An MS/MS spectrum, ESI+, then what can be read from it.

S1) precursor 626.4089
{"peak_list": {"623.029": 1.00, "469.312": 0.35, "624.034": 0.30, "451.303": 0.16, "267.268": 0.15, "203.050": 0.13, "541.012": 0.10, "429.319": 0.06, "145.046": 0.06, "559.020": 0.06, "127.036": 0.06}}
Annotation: Composition C30H60NO12+; not identified further. This scan alone may not settle the call. Some main peaks are unassigned, so the spectrum may be mixed. Retention 7.8 min.

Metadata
Source given for the study: food metagenome
Mass spectrometer: maXis
Preparation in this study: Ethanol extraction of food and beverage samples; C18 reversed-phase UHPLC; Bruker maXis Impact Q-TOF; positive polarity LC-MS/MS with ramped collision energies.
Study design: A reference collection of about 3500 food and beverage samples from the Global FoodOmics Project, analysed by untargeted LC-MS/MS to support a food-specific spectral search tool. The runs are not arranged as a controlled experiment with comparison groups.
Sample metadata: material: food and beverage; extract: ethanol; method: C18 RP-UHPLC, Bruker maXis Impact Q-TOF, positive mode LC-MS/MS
Study: Global Foodomics dataset 3500
Keywords: food
